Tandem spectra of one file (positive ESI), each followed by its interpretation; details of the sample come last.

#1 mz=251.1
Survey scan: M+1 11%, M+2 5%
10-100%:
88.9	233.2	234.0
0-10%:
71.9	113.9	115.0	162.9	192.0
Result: Tentative composition C13H19N2O3+. This spectrum alone may not be enough to confirm it. It comes off at 373 s. Collision energy 35.

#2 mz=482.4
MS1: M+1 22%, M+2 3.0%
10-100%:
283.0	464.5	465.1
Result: Tentative composition C25H56NO7+. This spectrum alone may not be enough to confirm it. It comes off at 5131 s. Collision energy 35.

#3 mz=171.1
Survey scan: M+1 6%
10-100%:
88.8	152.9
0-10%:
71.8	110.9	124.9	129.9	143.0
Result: Tentative composition C9H19N2O+. This spectrum alone may not be enough to confirm it. It comes off at 3460 s. Collision energy 35.

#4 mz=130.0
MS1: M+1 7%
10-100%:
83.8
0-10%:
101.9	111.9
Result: Tentative composition C5H8NO3+. This spectrum alone may not be enough to confirm it. It comes off at 1777 s. Collision energy 35.

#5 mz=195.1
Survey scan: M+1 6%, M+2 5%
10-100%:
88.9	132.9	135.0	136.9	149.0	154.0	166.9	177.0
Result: Tentative composition C8H11N4O2+. This spectrum alone may not be enough to confirm it. It comes off at 907 s. Collision energy 35.

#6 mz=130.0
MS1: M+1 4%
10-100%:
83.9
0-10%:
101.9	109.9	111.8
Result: Tentative composition C5H8NO3+. This spectrum alone may not be enough to confirm it. It comes off at 3061 s. Collision energy 35.

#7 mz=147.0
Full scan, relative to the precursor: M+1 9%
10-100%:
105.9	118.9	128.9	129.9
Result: Tentative composition C9H7O2+. This spectrum alone may not be enough to confirm it. It comes off at 531 s. Collision energy 35.

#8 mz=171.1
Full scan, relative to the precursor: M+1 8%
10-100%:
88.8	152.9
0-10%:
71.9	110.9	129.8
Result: Tentative composition C9H19N2O+. This spectrum alone may not be enough to confirm it. It comes off at 3154 s. Collision energy 35.

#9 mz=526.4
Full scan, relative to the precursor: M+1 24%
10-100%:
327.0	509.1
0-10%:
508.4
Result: Tentative composition C27H60NO8+. This spectrum alone may not be enough to confirm it. It comes off at 5169 s. Collision energy 35.

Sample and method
Organism listed for the study: Solanum lycopersicum
MS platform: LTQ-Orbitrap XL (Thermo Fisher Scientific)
This injection: isolate: KTP001; dev stage: stage 1 fruit; organism: Solanum lycopersicum; tissue: fruit
Study: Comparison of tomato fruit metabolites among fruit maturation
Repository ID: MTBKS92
